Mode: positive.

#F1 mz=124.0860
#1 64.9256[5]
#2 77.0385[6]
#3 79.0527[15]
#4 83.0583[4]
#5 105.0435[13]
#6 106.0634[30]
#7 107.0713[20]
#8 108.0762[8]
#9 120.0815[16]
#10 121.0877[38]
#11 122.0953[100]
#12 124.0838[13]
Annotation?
Ion formula probably C6H10N3+. A better scan would help confirm this. Some main peaks are unassigned, so the spectrum may be mixed. Retention 698 s.

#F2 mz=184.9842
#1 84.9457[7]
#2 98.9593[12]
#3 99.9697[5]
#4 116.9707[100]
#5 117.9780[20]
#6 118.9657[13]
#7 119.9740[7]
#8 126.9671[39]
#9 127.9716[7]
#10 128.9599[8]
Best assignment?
Reads as inorganic or metal-containing ion. Retention 674 s.

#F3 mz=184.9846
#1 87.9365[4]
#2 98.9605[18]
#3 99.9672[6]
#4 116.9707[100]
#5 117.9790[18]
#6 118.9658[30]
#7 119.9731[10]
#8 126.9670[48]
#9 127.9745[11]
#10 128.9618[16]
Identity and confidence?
Reads as inorganic or metal-containing ion. Retention 676 s.

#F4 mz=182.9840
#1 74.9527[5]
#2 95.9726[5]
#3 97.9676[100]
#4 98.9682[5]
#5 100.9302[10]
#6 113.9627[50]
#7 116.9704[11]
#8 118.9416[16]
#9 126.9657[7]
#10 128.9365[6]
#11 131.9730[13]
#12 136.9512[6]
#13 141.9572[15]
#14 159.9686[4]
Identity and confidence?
Reads as inorganic or metal-containing ion. Retention 738 s.

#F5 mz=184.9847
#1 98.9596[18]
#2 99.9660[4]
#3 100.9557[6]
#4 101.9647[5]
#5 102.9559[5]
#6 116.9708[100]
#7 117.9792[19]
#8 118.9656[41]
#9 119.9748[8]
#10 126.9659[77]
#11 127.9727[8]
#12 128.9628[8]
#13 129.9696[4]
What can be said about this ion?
Reads as inorganic or metal-containing ion. Retention 630 s.

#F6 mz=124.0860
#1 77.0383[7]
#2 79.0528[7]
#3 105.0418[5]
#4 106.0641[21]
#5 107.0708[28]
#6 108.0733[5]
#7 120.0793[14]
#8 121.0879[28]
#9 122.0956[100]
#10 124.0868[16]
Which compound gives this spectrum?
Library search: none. Formula: undetermined. By mass alone: 77.0383 C6H5+. Retention 665 s.

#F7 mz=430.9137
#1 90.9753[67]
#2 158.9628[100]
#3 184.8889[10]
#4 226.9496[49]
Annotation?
Reads as inorganic or metal-containing ion. Retention 727 s.

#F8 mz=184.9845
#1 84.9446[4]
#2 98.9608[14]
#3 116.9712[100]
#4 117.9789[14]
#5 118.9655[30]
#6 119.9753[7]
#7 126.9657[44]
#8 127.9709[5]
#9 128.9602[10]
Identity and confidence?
Reads as inorganic or metal-containing ion. Retention 666 s.

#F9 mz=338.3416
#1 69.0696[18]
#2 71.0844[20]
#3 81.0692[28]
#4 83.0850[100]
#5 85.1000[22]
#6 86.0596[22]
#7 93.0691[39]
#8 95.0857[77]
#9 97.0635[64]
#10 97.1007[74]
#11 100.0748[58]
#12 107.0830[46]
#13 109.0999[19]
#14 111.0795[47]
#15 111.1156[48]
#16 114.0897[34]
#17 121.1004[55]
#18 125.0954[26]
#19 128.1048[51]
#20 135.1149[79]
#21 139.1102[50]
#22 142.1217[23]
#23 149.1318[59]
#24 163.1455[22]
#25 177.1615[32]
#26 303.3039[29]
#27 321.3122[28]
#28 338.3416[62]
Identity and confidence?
C22H44NO+; most likely C22H43NO as [M+H]+. No structure assigned. Likely class: Fatty Acyls. Retention 613 s.
Assigned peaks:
  m/z 338.3416 precursor
  m/z 321.3122 C22H41O+ (loss of NH3)
  m/z 303.3039 C22H39+ (loss of H2O + NH3)
  m/z 177.1615 C13H21+
  m/z 149.1318 C11H17+
  m/z 142.1217 C8H16NO+
  m/z 139.1102 C9H15O+
  m/z 135.1149 C10H15+
  m/z 128.1048 C7H14NO+
  m/z 125.0954 C8H13O+
  m/z 121.1004 C9H13+
  m/z 114.0897 C6H12NO+
  m/z 111.1156 C8H15+
  m/z 111.0795 C7H11O+
  m/z 109.0999 C8H13+
  m/z 100.0748 C5H10NO+
  m/z 97.1007 C7H13+
  m/z 97.0635 C6H9O+
  m/z 95.0857 C7H11+
  m/z 93.0691 C7H9+
  m/z 86.0596 C4H8NO+
  m/z 85.1000 C6H13+
  m/z 83.0850 C6H11+
  m/z 81.0692 C6H9+
  m/z 71.0844 C5H11+
  m/z 69.0696 C5H9+

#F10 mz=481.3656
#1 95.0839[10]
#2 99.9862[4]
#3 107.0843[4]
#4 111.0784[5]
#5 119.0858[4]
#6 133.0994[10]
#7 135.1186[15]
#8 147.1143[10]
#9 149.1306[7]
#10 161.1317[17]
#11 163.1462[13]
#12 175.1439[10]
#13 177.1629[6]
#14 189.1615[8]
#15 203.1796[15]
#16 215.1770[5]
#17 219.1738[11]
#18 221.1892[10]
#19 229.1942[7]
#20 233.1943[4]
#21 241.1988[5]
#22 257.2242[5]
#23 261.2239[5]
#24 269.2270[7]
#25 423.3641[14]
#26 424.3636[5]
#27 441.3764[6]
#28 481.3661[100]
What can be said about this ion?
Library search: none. Formula: undetermined. By mass alone: 161.1317 C12H17+, 119.0858 C9H11+. Retention 437 s.

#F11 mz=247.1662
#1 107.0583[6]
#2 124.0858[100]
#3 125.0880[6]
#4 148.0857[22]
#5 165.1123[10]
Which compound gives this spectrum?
Ion formula probably C12H19N6+. Retention 558 s.
Assigned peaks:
  m/z 165.1123 C8H13N4+ (loss of C4H6N2)
  m/z 148.0857 C8H10N3+ (loss of C4H9N3)
  m/z 124.0858 C6H10N3+

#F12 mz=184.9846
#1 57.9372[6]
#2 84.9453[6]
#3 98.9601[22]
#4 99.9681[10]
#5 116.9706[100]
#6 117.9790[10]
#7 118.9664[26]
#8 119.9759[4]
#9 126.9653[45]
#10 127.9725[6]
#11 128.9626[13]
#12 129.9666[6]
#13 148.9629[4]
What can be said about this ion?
Reads as inorganic or metal-containing ion. Retention 663 s.

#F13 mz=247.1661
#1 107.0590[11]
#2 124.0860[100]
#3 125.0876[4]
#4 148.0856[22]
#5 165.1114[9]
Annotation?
Ion formula probably C12H19N6+. Retention 654 s.
Assigned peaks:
  m/z 165.1114 C8H13N4+ (loss of C4H6N2)
  m/z 148.0856 C8H10N3+ (loss of C4H9N3)
  m/z 124.0860 C6H10N3+
  m/z 107.0590 C6H7N2+

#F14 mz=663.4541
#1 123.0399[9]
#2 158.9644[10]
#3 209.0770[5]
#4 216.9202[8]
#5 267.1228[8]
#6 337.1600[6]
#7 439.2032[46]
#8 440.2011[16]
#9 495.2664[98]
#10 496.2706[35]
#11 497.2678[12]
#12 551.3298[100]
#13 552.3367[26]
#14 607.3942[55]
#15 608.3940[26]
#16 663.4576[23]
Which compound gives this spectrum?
Composition C42H64O4P+; not identified further. A better scan would help confirm this. Retention 677 s.

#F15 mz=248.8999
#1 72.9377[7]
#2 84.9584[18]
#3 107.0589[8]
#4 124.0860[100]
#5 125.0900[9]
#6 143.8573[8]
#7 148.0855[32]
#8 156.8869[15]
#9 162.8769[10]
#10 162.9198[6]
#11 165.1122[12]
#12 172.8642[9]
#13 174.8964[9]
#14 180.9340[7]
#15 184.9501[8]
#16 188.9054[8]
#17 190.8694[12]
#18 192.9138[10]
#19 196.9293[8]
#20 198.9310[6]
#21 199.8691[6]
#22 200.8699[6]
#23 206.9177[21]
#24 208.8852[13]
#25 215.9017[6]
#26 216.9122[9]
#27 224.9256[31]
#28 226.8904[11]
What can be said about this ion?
Reads as inorganic or metal-containing ion. Retention 740 s.

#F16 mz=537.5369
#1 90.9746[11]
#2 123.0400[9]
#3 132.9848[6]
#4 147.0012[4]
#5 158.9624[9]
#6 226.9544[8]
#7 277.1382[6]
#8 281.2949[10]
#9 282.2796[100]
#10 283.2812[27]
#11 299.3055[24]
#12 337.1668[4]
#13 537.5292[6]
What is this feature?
Composition C34H69N2O2+; not identified further. A better scan would help confirm this. Retention 686 s.

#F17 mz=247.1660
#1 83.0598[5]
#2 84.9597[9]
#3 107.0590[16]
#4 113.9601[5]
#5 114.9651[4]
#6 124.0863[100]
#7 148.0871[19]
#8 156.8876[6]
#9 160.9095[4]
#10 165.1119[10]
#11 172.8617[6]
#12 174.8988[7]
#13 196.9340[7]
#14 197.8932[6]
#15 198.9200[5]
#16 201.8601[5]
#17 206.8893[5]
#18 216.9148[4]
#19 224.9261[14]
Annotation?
Composition C12H19N6+; not identified further. A better scan would help confirm this. Retention 743 s.
Assigned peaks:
  m/z 165.1119 C8H13N4+ (loss of C4H6N2)
  m/z 148.0871 C8H10N3+ (loss of C4H9N3)
  m/z 124.0863 C6H10N3+
  m/z 107.0590 C6H7N2+
  m/z 83.0598 C4H7N2+

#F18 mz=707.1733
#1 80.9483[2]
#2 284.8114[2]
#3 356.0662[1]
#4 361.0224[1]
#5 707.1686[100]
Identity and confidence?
Reads as siloxane background ion. A better scan would help confirm this. Retention 568 s.

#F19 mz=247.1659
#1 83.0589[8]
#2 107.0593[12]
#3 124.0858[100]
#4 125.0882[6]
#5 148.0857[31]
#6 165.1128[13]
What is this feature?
Ion formula probably C12H19N6+. Retention 590 s.
Assigned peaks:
  m/z 165.1128 C8H13N4+ (loss of C4H6N2)
  m/z 148.0857 C8H10N3+ (loss of C4H9N3)
  m/z 124.0858 C6H10N3+
  m/z 107.0593 C6H7N2+
  m/z 83.0589 C4H7N2+

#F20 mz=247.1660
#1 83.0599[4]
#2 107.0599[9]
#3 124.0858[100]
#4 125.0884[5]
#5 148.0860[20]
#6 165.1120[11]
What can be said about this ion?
Ion formula probably C12H19N6+. Retention 726 s.
Assigned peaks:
  m/z 165.1120 C8H13N4+ (loss of C4H6N2)
  m/z 148.0860 C8H10N3+ (loss of C4H9N3)
  m/z 124.0858 C6H10N3+
  m/z 107.0599 C6H7N2+
  m/z 83.0599 C4H7N2+

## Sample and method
Species: Mus musculus
Mass spectrometer: maXis
Sample metadata: genotype: TH-Cre; material: feces; treatment: activating DREADD virus with C21; time: before C21
Tags: mouse, enteric nervous system
MassIVE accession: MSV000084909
